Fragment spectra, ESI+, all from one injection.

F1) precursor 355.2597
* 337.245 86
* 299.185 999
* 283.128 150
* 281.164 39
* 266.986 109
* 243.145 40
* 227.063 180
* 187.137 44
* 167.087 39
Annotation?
Ion formula probably C24H35O2+. A better scan would help confirm this. Some main peaks are unassigned, so the spectrum may be mixed. Observed at 1905 s.

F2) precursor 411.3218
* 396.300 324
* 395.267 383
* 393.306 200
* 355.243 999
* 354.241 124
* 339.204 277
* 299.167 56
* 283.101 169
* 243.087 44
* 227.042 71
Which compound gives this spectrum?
Ion formula probably C28H43O2+. A better scan would help confirm this. Some main peaks are unassigned, so the spectrum may be mixed. Observed at 1911 s.

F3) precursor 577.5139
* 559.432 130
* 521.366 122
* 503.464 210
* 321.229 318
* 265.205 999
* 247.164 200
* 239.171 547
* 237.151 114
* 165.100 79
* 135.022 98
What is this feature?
The ion is C37H69O4+. A better scan would help confirm this. Observed at 1914 s.

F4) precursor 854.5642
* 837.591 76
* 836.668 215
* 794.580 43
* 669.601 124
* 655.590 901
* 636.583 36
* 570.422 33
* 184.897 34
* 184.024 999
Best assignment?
Ion formula probably C50H81NO8P+. A better scan would help confirm this. Observed at 1917 s.

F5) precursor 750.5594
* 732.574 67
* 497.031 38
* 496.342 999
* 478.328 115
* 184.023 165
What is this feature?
Ion formula probably C40H81NO9P+. A better scan would help confirm this. Observed at 1923 s.

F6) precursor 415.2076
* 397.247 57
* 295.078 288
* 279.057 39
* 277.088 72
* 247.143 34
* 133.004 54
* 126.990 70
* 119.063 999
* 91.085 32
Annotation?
Ion formula probably C24H31O6+. A better scan would help confirm this. Some main peaks are unassigned, so the spectrum may be mixed. Observed at 1929 s.

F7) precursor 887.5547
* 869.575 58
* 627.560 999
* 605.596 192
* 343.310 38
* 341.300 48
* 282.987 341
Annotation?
Ion C45H85NaO13P+, likely [M+Na]+ of C45H85O13P; structure open. Class: Glycerophospholipids. A better scan would help confirm this. Confidence 0.91. Observed at 1931 s.

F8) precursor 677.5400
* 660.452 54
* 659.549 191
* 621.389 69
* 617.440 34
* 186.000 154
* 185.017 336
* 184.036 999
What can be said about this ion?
Ion formula probably C43H74NaO4+. This ion alone may not settle the call. Some main peaks are unassigned, so the spectrum may be mixed. Observed at 1934 s.

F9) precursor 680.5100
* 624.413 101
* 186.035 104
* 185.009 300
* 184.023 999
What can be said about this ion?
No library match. Ranked ion formulas (unconfirmed): C36H76NO6P2+, score 0.29. Observed at 1937 s.

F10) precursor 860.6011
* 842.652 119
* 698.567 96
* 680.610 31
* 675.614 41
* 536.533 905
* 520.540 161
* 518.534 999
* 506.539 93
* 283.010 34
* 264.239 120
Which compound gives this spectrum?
The ion is C46H86NO13+. A better scan would help confirm this. Observed at 1941 s.

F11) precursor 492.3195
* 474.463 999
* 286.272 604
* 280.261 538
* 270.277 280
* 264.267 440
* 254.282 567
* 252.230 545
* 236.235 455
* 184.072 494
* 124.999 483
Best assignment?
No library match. No confident formula. Observed at 1941 s.

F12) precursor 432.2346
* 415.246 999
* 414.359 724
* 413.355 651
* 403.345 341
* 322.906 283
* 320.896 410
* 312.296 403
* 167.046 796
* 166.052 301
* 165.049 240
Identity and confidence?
Ion formula probably C24H34NO6+. A better scan would help confirm this. Some main peaks are unassigned, so the spectrum may be mixed. Observed at 1943 s.

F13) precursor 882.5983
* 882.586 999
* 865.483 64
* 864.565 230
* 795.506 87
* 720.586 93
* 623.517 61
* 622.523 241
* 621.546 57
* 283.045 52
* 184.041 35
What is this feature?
Ion formula probably C45H89NO13P+. Class: Glycerophospholipids. This ion alone may not settle the call. Confidence 0.87. Observed at 1944 s.
Assigned peaks: 283.045: C15H9NO5+• | 622.523: C34H72NO8+ | 623.517: C38H71O6+ | 720.586: C40H83NO7P+ | 864.565: C45H85O13P+•

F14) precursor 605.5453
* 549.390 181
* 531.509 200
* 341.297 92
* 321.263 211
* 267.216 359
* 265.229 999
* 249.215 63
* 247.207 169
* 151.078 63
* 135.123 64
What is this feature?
Ion formula probably C39H73O4+. Observed at 1947 s.

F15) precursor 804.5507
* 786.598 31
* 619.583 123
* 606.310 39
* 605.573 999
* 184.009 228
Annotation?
Ion formula probably C46H79NO8P+. A better scan would help confirm this. Observed at 1947 s.

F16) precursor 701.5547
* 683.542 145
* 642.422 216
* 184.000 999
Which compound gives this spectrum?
Ion formula probably C39H78N2O6P+. A better scan would help confirm this. Observed at 1956 s.

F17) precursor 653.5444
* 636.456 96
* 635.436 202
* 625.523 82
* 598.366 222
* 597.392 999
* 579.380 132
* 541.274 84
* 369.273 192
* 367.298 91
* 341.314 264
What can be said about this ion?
Ion formula probably C43H73O4+. A better scan would help confirm this. Some main peaks are unassigned, so the spectrum may be mixed. Observed at 1964 s.

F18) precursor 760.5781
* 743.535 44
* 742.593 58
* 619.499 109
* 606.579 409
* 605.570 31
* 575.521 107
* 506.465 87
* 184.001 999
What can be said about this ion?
Ion formula probably C42H83NO8P+. Observed at 1968 s.

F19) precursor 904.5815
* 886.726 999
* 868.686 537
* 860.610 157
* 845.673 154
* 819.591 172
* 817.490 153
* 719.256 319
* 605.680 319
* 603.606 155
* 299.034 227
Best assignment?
Ion formula probably C47H87NO13P+. A better scan would help confirm this. Some main peaks are unassigned, so the spectrum may be mixed. Observed at 1982 s.

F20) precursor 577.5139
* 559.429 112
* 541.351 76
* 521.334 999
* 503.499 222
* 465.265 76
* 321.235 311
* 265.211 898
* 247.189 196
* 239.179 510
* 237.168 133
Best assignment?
Ion formula probably C37H69O4+. A better scan would help confirm this. Observed at 1983 s.

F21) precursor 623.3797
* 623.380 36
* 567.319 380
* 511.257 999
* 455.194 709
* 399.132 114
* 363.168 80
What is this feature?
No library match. Ranked ion formulas (unconfirmed): C38H56O5P+, score 0.33. Mass differences fit C4H8 to 567.319. Observed at 1986 s.

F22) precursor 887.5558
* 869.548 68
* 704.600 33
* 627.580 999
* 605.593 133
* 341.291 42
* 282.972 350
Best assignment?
Ion C45H85NaO13P+, likely [M+Na]+ of C45H85O13P; structure open. Class: Glycerophospholipids. A better scan would help confirm this. Confidence 0.89. Observed at 1997 s.

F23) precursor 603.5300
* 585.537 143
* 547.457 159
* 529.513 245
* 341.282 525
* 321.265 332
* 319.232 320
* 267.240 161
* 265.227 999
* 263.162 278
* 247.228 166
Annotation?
Ion formula probably C39H71O4+. Observed at 2003 s.

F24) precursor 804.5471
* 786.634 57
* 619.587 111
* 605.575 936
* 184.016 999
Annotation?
Ion formula probably C46H79NO8P+. A better scan would help confirm this. Observed at 2009 s.

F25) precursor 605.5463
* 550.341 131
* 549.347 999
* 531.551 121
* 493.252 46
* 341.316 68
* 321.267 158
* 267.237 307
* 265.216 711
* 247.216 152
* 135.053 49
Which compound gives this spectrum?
Ion formula probably C39H73O4+. A better scan would help confirm this. Observed at 2009 s.

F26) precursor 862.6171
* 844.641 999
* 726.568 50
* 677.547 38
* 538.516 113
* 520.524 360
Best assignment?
Ion formula probably C46H88NO13+. A better scan would help confirm this. Some main peaks are unassigned, so the spectrum may be mixed. Observed at 2016 s.

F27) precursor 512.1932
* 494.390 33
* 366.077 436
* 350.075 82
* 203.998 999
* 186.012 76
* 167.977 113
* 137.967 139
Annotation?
Tentatively globo-H, CC(=O)NC1C(O)OC(CO)C(O)C1OC1OC(CO)C(O)C(O)C1OC1OC(C)C(O)C(O)C1O or a related isomer (C20H35NO15, [M+H-H2O]+). Class: Organooxygen compounds. A better scan would help confirm this. Confidence 0.52. Observed at 2018 s.
Ranked candidates for C20H35NO15 [M+H-H2O]+: globo-H, CC(=O)NC1C(O)OC(CO)C(O)C1OC1OC(CO)C(O)C(O)C1OC1OC(C)C(O)C(O)C1O, p=0.28 | Glycan Le-X Trisaccharide, CC(=O)NC1C(O)OC(CO)C(OC2OC(CO)C(O)C(O)C2O)C1OC1OC(C)C(O)C(O)C1O, p=0.07 | Glycan Le-A Trisaccharide, CC(=O)NC1C(O)OC(CO)C(OC2OC(C)C(O)C(O)C2O)C1OC1OC(CO)C(O)C(O)C1O, p=0.05 | something else, p=0.60
Assigned peaks: 203.998: C2H6NO10+ | 366.077: C13H18O12+•

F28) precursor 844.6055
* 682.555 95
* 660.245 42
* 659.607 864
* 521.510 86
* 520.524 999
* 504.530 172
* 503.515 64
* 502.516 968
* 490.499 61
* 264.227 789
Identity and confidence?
The ion is C46H86NO12+. A better scan would help confirm this. Observed at 2021 s.

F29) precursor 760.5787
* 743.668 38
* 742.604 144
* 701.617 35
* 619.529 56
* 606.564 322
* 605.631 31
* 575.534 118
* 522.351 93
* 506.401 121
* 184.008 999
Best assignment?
The ion is C42H83NO8P+. A better scan would help confirm this. Observed at 2029 s.

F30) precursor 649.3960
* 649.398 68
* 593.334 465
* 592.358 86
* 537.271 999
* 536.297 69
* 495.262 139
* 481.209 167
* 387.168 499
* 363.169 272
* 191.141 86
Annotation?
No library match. Ranked ion formulas (unconfirmed): C30H57N4O11+, score 0.13. Mass differences fit C4H8 to 593.334. Observed at 2029 s.

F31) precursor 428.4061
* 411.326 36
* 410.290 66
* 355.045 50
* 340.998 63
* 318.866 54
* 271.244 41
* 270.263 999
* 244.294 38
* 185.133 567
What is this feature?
The ion is C26H54NO3+. A better scan would help confirm this. Observed at 2033 s.

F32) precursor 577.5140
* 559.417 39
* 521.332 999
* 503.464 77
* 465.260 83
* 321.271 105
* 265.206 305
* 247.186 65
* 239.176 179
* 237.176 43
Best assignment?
Ion formula probably C37H69O4+. A better scan would help confirm this. Some main peaks are unassigned, so the spectrum may be mixed. Observed at 2048 s.

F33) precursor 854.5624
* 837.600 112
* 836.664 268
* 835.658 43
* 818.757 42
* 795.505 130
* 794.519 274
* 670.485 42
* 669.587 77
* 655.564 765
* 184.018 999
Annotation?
Ion formula probably C50H81NO8P+. Some main peaks are unassigned, so the spectrum may be mixed. Observed at 2051 s.

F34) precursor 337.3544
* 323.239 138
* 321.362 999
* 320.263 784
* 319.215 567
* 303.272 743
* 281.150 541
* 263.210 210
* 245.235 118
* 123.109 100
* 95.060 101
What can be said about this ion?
Ion formula probably C22H45N2+. A better scan would help confirm this. Some main peaks are unassigned, so the spectrum may be mixed. Observed at 2055 s.

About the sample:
Source: Homo sapiens
Mass spectrometer: LTQ Orbitrap Velos
Preparation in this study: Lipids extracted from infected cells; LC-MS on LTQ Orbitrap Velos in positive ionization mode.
Time: 24 h post-infection
Material: cells
Dose: MOI 5
Treatment: icSARS-CoV infection
Method: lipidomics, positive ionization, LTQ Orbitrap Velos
Strain: 2B4
Study: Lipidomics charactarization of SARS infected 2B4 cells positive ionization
